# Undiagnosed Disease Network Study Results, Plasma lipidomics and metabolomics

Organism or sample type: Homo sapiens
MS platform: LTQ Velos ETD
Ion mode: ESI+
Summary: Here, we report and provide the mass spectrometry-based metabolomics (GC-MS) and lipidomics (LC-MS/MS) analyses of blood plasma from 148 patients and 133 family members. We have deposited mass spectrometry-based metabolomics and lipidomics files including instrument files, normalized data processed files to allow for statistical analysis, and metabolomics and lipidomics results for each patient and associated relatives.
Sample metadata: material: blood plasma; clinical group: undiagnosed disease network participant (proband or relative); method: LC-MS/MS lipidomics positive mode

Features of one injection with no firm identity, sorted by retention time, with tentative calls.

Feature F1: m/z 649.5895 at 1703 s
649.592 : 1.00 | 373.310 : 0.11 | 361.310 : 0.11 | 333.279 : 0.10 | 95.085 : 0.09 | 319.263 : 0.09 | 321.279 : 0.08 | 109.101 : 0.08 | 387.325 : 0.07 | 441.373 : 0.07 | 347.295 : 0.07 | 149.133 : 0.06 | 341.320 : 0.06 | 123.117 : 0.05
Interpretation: Tentative composition C45H77O2+. (p = 0.77).
Peak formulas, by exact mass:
  95.085 = C7H11+
  109.101 = C8H13+
  123.117 = C9H15+
  149.133 = C11H17+
  319.263 = C21H35O2+
  321.279 = C21H37O2+
  333.279 = C22H37O2+
  341.320 = C25H41+
  347.295 = C23H39O2+
  361.310 = C24H41O2+
  373.310 = C25H41O2+
  387.325 = C26H43O2+
  441.373 = C30H49O2+
  649.592 = C45H77O2+ precursor

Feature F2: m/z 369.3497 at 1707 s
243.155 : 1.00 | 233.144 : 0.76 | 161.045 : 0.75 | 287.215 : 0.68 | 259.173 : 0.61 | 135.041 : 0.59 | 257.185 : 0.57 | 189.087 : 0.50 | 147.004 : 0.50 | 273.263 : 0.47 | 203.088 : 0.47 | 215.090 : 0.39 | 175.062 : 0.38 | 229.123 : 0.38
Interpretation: Tentative composition C27H45+. A better scan would help confirm this. Much of the strong signal is not assigned to this ion.

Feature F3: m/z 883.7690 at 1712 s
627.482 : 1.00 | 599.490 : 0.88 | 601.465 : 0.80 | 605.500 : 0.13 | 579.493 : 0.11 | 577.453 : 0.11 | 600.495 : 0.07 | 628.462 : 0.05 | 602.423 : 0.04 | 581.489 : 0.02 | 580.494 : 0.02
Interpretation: Tentative composition C55H104NaO6+. A better scan would help confirm this. Much of the strong signal is not assigned to this ion.
